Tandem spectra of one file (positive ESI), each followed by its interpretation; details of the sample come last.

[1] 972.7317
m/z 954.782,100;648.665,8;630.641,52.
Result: Ion formula C54H102NO13+; adduct and structure open. This scan alone may not settle the call. Much of the strong signal is not assigned to this ion. It comes off at 22.9 min.

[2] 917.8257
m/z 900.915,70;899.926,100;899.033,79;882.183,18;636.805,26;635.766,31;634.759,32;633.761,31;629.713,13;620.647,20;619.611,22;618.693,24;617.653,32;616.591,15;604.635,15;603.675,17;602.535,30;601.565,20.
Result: Best ion formula, uncertain: C57H109N2O6+. This ion alone may not settle the call. It comes off at 27.9 min.

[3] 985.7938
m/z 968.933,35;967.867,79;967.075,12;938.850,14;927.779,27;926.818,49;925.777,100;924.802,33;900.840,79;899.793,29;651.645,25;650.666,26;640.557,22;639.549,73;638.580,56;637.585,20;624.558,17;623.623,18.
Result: Best ion formula, uncertain: C63H105N2O6+. This ion alone may not settle the call. It comes off at 26.5 min.
Annotated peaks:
623.623: C43H79N2+
637.585: C39H77N2O4+
638.580: C47H74+•
639.549: C46H71O+
640.557: C46H72O+•
651.645: C46H83O+
924.802: C62H104N2O3+•
925.777: C61H101N2O4+ (loss of C2H4O2)

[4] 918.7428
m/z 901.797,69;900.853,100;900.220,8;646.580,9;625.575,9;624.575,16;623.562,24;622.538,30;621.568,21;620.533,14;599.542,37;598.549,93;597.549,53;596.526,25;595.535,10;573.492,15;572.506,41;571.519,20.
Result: Best ion formula, uncertain: C59H98NO6+. What was isolated is the M+2 isotope of that ion. It comes off at 25.8 min.

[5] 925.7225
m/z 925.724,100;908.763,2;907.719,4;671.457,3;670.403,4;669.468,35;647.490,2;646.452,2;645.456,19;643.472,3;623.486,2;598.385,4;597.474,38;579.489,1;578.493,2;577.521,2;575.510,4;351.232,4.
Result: Ion formula C59H98NaO6+; adduct and structure open. This scan alone may not settle the call. It comes off at 26.8 min.

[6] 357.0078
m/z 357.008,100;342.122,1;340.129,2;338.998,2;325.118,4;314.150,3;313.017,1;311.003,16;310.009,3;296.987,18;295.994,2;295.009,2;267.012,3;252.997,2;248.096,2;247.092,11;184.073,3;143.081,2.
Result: Mass differences fit CH2O2 to 311.003, C2H4O2 to 296.987. By mass alone: 143.081 C6H11N2O2+. Formula: undetermined. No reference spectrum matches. It comes off at 2.3 min.

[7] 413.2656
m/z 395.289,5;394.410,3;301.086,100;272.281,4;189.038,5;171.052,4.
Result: Best ion formula, uncertain: C24H38NaO4+. This ion alone may not settle the call. It comes off at 11.0 min.

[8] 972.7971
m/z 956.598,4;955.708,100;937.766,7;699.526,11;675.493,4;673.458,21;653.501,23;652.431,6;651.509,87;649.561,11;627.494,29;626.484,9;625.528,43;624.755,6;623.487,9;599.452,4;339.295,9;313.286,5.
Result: Best ion formula, uncertain: C63H106NO6+. Much of the strong signal is not assigned to this ion. It comes off at 26.8 min.

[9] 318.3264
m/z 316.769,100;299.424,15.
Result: Best ion formula, uncertain: C19H42NO2+. What was isolated is the M+2 isotope of that ion. It comes off at 8.5 min.

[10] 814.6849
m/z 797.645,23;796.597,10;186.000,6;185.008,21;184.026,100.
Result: Best ion formula, uncertain: C47H94N2O6P+. What was isolated is the M+1 isotope of that ion. It comes off at 23.3 min.

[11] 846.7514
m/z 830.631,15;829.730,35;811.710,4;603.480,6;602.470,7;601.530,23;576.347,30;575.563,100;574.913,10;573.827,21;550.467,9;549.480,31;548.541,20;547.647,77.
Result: Best ion formula, uncertain: C53H100NO6+. It comes off at 27.0 min.

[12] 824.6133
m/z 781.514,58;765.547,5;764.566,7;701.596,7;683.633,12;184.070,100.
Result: Best ion formula, uncertain: C47H87NO8P+. It comes off at 21.3 min.

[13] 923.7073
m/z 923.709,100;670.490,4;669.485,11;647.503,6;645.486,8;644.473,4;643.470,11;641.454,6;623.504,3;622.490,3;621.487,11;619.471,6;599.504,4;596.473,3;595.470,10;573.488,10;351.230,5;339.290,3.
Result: Best ion formula, uncertain: C59H96NaO6+. It comes off at 26.3 min.
Annotated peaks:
339.290: C21H39O3+
351.230: C22H32NaO2+
573.488: C37H65O4+
599.504: C39H67O4+
623.504: C41H67O4+
923.709: C59H96NaO6+ (precursor)

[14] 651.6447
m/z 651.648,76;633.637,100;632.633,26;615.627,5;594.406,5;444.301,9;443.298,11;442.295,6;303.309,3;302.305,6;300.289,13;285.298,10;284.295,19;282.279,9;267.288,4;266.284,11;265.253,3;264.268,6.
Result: Best ion formula, uncertain: C42H84NO3+. What was isolated is the M+1 isotope of that ion. It comes off at 24.6 min.

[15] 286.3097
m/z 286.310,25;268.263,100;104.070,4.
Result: Best ion formula, uncertain: C18H40NO+. It comes off at 9.2 min.

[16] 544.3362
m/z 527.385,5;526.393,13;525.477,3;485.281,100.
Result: Ion formula C26H52NNaO7P+; adduct and structure open. This scan alone may not settle the call. Much of the strong signal is not assigned to this ion. It comes off at 8.0 min.

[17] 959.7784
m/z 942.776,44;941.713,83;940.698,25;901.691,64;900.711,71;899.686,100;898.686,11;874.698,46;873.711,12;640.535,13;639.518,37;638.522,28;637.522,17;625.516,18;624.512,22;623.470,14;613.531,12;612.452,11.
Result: Best ion formula, uncertain: C61H103N2O6+. This ion alone may not settle the call. It comes off at 26.3 min.

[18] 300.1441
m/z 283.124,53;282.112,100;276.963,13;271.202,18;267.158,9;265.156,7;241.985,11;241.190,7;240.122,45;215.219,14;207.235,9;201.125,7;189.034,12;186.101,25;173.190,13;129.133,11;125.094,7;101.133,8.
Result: By mass alone: 101.133 C7H17+. Formula: undetermined. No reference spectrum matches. It comes off at 11.6 min.

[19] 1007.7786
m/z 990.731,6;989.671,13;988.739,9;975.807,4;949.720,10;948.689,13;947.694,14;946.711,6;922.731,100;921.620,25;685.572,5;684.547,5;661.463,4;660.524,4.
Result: Best ion formula, uncertain: C65H103N2O6+. This ion alone may not settle the call. It comes off at 25.8 min.
Annotated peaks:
685.572: C51H73+

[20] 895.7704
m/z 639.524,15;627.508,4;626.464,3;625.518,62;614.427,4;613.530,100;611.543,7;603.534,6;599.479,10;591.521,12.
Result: Ion formula C56H104NaO6+; adduct and structure open. This scan alone may not settle the call. It comes off at 28.3 min.

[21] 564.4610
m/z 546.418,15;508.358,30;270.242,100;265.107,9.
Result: Formula candidates: C34H62NO5+ (score 0.47, explains 43%). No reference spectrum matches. It comes off at 13.9 min.

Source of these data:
Organism: Homo sapiens
Study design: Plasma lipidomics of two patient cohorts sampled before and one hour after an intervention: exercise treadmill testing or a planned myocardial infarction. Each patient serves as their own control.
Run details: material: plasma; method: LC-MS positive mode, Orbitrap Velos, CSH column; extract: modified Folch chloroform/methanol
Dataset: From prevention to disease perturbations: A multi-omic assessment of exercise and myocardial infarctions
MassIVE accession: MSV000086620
